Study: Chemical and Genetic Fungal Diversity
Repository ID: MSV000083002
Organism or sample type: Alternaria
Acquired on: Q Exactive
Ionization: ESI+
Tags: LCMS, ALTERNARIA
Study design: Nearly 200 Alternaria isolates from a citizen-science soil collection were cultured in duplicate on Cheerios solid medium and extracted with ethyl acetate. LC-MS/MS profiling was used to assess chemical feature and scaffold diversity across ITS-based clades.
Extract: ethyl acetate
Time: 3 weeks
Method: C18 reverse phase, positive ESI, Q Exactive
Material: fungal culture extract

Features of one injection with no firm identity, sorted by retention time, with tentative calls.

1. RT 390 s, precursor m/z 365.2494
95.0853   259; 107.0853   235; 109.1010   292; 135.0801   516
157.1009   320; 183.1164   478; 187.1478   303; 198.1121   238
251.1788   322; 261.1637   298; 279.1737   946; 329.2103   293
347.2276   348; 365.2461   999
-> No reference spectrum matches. Formula: undetermined. Small ions: 157.1009 C12H13+, 135.0801 C9H11O+, 109.1010 C8H13+, 107.0853 C8H11+, 95.0853 C7H11+.

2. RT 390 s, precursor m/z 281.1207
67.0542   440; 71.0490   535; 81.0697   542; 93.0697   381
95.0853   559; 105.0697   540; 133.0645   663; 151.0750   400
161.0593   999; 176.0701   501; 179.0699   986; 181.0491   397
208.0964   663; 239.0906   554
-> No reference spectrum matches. Formula: undetermined. Small ions: 105.0697 C8H9+, 95.0853 C7H11+, 93.0697 C7H9+, 81.0697 C6H9+, 71.0490 C4H7O+, 67.0542 C5H7+.

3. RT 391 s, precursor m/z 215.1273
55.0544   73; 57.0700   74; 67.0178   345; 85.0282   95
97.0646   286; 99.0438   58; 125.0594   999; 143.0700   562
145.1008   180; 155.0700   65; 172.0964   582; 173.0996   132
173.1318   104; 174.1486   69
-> Likely formula C11H18O4 ([M+H]+, ion C11H19O4+). Estimated probability 0.88.
Annotated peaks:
  m/z 155.0700 C8H11O3+ loss of C3H8O
  m/z 143.0700 C7H11O3+ loss of C4H8O
  m/z 125.0594 C7H9O2+ loss of C4H10O2
  m/z 99.0438 C5H7O2+ loss of C6H12O2
  m/z 97.0646 C6H9O+ loss of C5H10O3
  m/z 85.0282 C4H5O2+ loss of C7H14O2
  m/z 67.0178 C4H3O+ loss of C7H16O3
  m/z 57.0700 C4H9+ loss of C7H10O4
  m/z 55.0544 C4H7+ loss of C7H12O4

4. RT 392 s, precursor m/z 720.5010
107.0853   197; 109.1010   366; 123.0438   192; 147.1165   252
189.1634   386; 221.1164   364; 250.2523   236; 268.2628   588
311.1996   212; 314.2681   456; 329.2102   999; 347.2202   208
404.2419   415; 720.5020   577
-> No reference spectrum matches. Formula candidates: C41H70NO9+ 0.30. Small ions: 147.1165 C11H15+, 123.0438 C7H7O2+, 109.1010 C8H13+, 107.0853 C8H11+.

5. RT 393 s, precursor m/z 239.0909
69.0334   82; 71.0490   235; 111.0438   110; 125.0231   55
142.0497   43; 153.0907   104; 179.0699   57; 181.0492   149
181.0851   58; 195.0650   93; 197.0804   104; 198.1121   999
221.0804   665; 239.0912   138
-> Likely formula C12H14O5 ([M+H]+, ion C12H15O5+). Estimated probability 0.96.
Annotated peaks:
  m/z 239.0912 precursor
  m/z 221.0804 C12H13O4+ loss of H2O
  m/z 197.0804 C10H13O4+ loss of C2H2O
  m/z 195.0650 C10H11O4+ loss of C2H4O
  m/z 181.0851 C10H13O3+ loss of C2H2O2
  m/z 181.0492 C9H9O4+ loss of C3H6O
  m/z 179.0699 C10H11O3+ loss of C2H4O2
  m/z 153.0907 C9H13O2+ loss of C3H2O3
  m/z 125.0231 C6H5O3+ loss of C6H10O2
  m/z 111.0438 C6H7O2+ loss of C6H8O3
  m/z 71.0490 C4H7O+ loss of C8H8O4
  m/z 69.0334 C4H5O+ loss of C8H10O4
Ranked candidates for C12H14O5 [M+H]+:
  Radicinol, CC=Cc1cc2c(c(=O)o1)C(O)C(O)C(C)O2, p=20%
  CC=Cc1cc2c(c(=O)o1)C(O)C(C(C)O)O2, p=13%
  something else, p=67%

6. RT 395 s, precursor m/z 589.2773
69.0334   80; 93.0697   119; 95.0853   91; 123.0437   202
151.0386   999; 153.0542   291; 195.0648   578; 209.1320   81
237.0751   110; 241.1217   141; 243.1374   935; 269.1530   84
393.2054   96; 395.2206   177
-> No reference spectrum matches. Formula candidates: C35H41O8+ 0.53. Under C35H41O8+: fragments: 395.2206 C25H31O4+, 393.2054 C25H29O4+, 269.1530 C18H21O2+, 243.1374 C16H19O2+, 241.1217 C16H17O2+, 237.0751 C12H13O5+, 209.1320 C16H17+, 195.0648 C10H11O4+, 153.0542 C8H9O3+, 151.0386 C8H7O3+, 123.0437 C7H7O2+, 95.0853 C7H11+, 93.0697 C7H9+, 69.0334 C4H5O+.

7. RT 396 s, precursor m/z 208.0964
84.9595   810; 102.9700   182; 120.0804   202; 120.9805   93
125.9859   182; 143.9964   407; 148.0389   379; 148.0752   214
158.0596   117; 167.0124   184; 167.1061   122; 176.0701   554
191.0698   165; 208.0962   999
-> Tentative composition C11H14NO3+.

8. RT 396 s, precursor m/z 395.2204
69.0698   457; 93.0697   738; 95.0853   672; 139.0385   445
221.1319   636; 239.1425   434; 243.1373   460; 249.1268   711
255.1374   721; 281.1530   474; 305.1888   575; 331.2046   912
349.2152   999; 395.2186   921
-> Likely formula C25H30O4 ([M+H]+, ion C25H31O4+). Estimated probability 0.83.
Annotated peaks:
  m/z 395.2186 precursor
  m/z 349.2152 C24H29O2+ loss of CH2O2
  m/z 331.2046 C24H27O+ loss of CH2O2 + H2O
  m/z 305.1888 C22H25O+ loss of C3H6O3
  m/z 281.1530 C19H21O2+ loss of C6H10O2
  m/z 255.1374 C17H19O2+ loss of C8H12O2
  m/z 249.1268 C18H17O+ loss of C7H14O3
  m/z 243.1373 C16H19O2+ loss of C9H12O2
  m/z 239.1425 C17H19O+ loss of C8H12O3
  m/z 221.1319 C17H17+ loss of C8H14O4
  m/z 139.0385 C7H7O3+
  m/z 95.0853 C7H11+
  m/z 93.0697 C7H9+
  m/z 69.0698 C5H9+
Ranked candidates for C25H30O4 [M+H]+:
  Curvulaide A, CC(=O)Cc1c(C)cc2c(c1C=C(C)C=C(C)C=CC(=O)O)C(C)C(=O)C(C)C2, p=32%
  something else, p=68%

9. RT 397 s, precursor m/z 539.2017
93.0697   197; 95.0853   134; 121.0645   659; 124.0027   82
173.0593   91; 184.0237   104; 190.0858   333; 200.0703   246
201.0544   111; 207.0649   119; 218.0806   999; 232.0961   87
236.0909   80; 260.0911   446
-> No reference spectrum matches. Formula candidates: C28H31N2O9+ 0.25. Small ions: 121.0645 C8H9O+, 95.0853 C7H11+, 93.0697 C7H9+.

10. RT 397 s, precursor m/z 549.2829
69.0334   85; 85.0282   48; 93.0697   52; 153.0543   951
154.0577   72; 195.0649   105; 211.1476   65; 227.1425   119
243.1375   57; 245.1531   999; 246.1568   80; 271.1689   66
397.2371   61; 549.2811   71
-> Tentative composition C33H41O7+. Estimated probability 0.60.
Annotated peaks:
  m/z 549.2811 precursor
  m/z 397.2371 C25H33O4+ loss of C8H8O3
  m/z 271.1689 C18H23O2+
  m/z 245.1531 C16H21O2+
  m/z 243.1375 C16H19O2+
  m/z 227.1425 C16H19O+
  m/z 211.1476 C16H19+
  m/z 195.0649 C10H11O4+
  m/z 153.0543 C8H9O3+
  m/z 93.0697 C7H9+
  m/z 85.0282 C4H5O2+
  m/z 69.0334 C4H5O+
Ranked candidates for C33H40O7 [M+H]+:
  COc1cc(CCC(=O)CC(O)CC(CC2(c3ccccc3)CCCC2)c2cc(O)c(O)c(OC)c2)ccc1O, p=10%
  something else, p=90%

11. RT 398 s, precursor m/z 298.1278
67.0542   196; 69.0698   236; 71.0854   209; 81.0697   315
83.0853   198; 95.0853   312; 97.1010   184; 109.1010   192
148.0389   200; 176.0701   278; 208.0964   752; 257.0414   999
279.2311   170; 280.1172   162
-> Tentative composition C14H20NO6+. Estimated probability 0.81.
Annotated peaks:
  m/z 280.1172 C14H18NO5+ loss of H2O
  m/z 208.0964 C11H14NO3+ loss of C3H6O3
  m/z 176.0701 C10H10NO2+ loss of C4H10O4
  m/z 148.0389 C8H6NO2+ loss of C6H14O4
  m/z 109.1010 C8H13+ loss of C6H7NO6
  m/z 97.1010 C7H13+
  m/z 95.0853 C7H11+
  m/z 83.0853 C6H11+
  m/z 81.0697 C6H9+
  m/z 71.0854 C5H11+
  m/z 69.0698 C5H9+
  m/z 67.0542 C5H7+

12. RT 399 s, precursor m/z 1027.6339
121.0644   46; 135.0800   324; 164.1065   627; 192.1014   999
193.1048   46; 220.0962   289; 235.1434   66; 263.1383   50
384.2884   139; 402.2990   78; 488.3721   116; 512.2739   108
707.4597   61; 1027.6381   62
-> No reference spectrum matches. Formula: undetermined. Small ions: 164.1065 C10H14NO+, 135.0800 C9H11O+.

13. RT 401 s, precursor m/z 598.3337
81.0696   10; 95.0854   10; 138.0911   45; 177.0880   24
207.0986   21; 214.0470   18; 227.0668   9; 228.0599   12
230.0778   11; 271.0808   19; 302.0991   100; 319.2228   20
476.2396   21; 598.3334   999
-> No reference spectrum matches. Formula candidates: C32H49NNaO8+ 0.13. Small ions: 138.0911 C8H12NO+, 95.0854 C7H11+, 81.0696 C6H9+.

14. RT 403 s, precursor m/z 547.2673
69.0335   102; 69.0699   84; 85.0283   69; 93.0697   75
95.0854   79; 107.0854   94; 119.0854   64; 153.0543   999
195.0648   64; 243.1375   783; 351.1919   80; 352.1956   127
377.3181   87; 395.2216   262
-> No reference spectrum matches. Formula: undetermined. Small ions: 153.0543 C8H9O3+, 119.0854 C9H11+, 107.0854 C8H11+, 95.0854 C7H11+, 93.0697 C7H9+, 85.0283 C4H5O2+, 69.0699 C5H9+, 69.0335 C4H5O+.

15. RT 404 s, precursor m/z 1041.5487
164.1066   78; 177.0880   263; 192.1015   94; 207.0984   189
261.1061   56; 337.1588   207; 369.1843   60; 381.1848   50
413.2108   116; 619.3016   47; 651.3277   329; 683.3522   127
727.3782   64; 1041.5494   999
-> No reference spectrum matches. Formula: undetermined. Small ions: 164.1066 C10H14NO+.

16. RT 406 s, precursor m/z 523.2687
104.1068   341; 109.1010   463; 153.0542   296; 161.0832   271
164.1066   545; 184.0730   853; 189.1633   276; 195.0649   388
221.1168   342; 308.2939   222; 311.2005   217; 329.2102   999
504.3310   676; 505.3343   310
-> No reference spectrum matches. Formula: undetermined. Small ions: 164.1066 C10H14NO+, 153.0542 C8H9O3+, 109.1010 C8H13+, 104.1068 C5H14NO+.

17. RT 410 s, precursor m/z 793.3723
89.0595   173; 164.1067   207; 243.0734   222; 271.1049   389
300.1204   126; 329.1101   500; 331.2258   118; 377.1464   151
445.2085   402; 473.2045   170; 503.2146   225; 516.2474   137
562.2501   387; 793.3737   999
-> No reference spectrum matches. Formula: undetermined. Small ions: 164.1067 C10H14NO+, 89.0595 C4H9O2+.

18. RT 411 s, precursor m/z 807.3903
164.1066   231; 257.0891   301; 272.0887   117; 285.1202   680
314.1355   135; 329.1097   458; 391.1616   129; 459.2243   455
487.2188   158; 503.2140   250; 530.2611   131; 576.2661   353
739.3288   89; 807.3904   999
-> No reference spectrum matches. Formula: undetermined. Losses from the precursor: C5H8 to 739.3288. Small ions: 164.1066 C10H14NO+.

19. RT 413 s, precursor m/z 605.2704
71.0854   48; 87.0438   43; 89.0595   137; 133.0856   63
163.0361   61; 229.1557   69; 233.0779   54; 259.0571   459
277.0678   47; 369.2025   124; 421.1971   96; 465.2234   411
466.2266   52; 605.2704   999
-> Likely formula C33H42O9 ([M+Na]+, ion C33H42NaO9+). Estimated probability 0.83.
Annotated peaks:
  m/z 605.2704 precursor
  m/z 465.2234 C26H34NaO6+ loss of C7H8O3
  m/z 421.1971 C24H30NaO5+ loss of C9H12O4
  m/z 369.2025 C21H30NaO4+
  m/z 277.0678 C12H14NaO6+
  m/z 259.0571 C12H12NaO5+
  m/z 233.0779 C11H14NaO4+
  m/z 229.1557 C14H22NaO+
  m/z 163.0361 C7H8NaO3+
  m/z 87.0438 C4H7O2+
  m/z 71.0854 C5H11+

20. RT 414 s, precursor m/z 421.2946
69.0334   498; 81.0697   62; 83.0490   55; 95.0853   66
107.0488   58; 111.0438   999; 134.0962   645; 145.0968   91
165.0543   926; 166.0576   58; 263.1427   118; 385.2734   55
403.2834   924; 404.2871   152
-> Tentative composition C25H41O5+. Estimated probability 0.60.
Annotated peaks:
  m/z 403.2834 C25H39O4+ loss of H2O
  m/z 385.2734 C25H37O3+ loss of 2 H2O
  m/z 165.0543 C9H9O3+
  m/z 111.0438 C6H7O2+
  m/z 107.0488 C7H7O+
  m/z 95.0853 C7H11+
  m/z 83.0490 C5H7O+
  m/z 81.0697 C6H9+
  m/z 69.0334 C4H5O+

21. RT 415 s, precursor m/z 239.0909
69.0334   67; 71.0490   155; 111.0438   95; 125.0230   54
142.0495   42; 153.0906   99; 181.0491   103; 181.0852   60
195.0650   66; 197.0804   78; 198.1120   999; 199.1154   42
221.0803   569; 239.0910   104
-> Likely formula C12H14O5 ([M+H]+, ion C12H15O5+). Much of the strong signal is not assigned to this ion.

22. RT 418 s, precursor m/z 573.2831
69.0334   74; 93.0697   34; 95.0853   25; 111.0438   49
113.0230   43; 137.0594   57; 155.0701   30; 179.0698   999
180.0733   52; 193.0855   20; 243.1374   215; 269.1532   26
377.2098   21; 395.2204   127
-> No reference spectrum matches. Formula candidates: C35H41O7+ 0.79. Under C35H41O7+: fragment formulas: 395.2204 C25H31O4+, 243.1374 C16H19O2+, 179.0698 C10H11O3+, 137.0594 C8H9O2+, 113.0230 C5H5O3+, 111.0438 C6H7O2+, 69.0334 C4H5O+.

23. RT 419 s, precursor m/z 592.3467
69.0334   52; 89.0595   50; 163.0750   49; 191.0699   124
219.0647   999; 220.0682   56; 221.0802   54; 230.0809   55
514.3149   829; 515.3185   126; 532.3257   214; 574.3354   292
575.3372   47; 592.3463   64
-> Tentative composition C32H50NO9+. Estimated probability 0.76.
Annotated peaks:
  m/z 592.3463 precursor
  m/z 574.3354 C32H48NO8+ loss of H2O
  m/z 532.3257 C30H46NO7+ loss of C2H4O2
  m/z 514.3149 C30H44NO6+ loss of C2H6O3
  m/z 230.0809 C13H12NO3+
  m/z 221.0802 C12H13O4+
  m/z 219.0647 C12H11O4+
  m/z 191.0699 C11H11O3+
  m/z 163.0750 C10H11O2+
  m/z 69.0334 C4H5O+

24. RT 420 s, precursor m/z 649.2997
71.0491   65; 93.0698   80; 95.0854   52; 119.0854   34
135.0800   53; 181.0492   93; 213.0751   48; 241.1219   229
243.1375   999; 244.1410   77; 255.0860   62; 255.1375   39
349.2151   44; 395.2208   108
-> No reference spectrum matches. Formula candidates: C37H45O10+ 0.64. If right, neutral C37H44O10, [M+H]+. Under C37H45O10+: assigned ions: 395.2208 C25H31O4+, 349.2151 C24H29O2+, 255.0860 C12H15O6+, 243.1375 C16H19O2+, 241.1219 C16H17O2+, 213.0751 C10H13O5+, 181.0492 C9H9O4+, 135.0800 C9H11O+, 95.0854 C7H11+, 93.0698 C7H9+, 71.0491 C4H7O+.

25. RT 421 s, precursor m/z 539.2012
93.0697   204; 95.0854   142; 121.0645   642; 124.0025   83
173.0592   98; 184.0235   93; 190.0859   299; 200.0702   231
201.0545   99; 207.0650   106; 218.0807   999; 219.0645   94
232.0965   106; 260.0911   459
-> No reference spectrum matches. Formula candidates: C28H31N2O9+ 0.44. Small ions: 121.0645 C8H9O+, 95.0854 C7H11+, 93.0697 C7H9+.

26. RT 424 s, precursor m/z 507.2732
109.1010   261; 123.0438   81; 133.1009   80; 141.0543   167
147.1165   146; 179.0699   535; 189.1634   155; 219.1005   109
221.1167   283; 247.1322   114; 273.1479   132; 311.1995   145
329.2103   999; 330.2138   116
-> Tentative composition C31H39O6+. This ion alone may not settle the call. Estimated probability 0.71.
Annotated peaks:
  m/z 329.2103 C21H29O3+ loss of C10H10O3
  m/z 311.1995 C21H27O2+ loss of C10H12O4
  m/z 273.1479 C17H21O3+
  m/z 247.1322 C15H19O3+
  m/z 221.1167 C13H17O3+
  m/z 219.1005 C13H15O3+
  m/z 189.1634 C14H21+
  m/z 179.0699 C10H11O3+
  m/z 147.1165 C11H15+
  m/z 141.0543 C7H9O3+
  m/z 133.1009 C10H13+
  m/z 123.0438 C7H7O2+
  m/z 109.1010 C8H13+

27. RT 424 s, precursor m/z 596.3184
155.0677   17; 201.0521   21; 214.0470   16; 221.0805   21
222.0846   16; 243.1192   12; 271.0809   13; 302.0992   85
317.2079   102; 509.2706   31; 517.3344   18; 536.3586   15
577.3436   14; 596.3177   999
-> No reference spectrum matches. Formula: undetermined.

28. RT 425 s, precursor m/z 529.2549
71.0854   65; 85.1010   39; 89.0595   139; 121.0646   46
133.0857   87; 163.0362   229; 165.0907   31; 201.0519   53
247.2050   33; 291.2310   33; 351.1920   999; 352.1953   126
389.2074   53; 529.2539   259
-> Tentative composition C31H38NaO6+. Estimated probability 0.73.
Annotated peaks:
  m/z 529.2539 precursor
  m/z 389.2074 C24H30NaO3+ loss of C7H8O3
  m/z 351.1920 C21H28NaO3+ loss of C10H10O3
  m/z 201.0519 C10H10NaO3+
  m/z 163.0362 C7H8NaO3+
  m/z 121.0646 C8H9O+
  m/z 71.0854 C5H11+

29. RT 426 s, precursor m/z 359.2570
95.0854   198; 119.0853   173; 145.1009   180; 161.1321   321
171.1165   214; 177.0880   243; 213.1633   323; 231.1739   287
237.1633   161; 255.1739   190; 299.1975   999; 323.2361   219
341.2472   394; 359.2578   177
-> Likely formula C23H34O3 ([M+H]+, ion C23H35O3+). Estimated probability 0.84.
Annotated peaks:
  m/z 359.2578 precursor
  m/z 341.2472 C23H33O2+ loss of H2O
  m/z 323.2361 C23H31O+ loss of 2 H2O
  m/z 255.1739 C18H23O+ loss of C5H12O2
  m/z 231.1739 C16H23O+ loss of C7H12O2
  m/z 213.1633 C16H21+ loss of C7H14O3
  m/z 171.1165 C13H15+ loss of C10H20O3
  m/z 161.1321 C12H17+ loss of C11H18O3
  m/z 145.1009 C11H13+
  m/z 119.0853 C9H11+
  m/z 95.0854 C7H11+
Ranked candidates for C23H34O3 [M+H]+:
  CC=C(C)C1C(C=CC=C(C)C(C)=O)C2CCC(C)(O)CC2C2OC21C, p=22%
  CCC1=CC2C3C(C)(C)C3(C)C(C)C(C)C2(O)C2C=C(C)C(=O)C2(O)C1, p=6%
  something else, p=72%
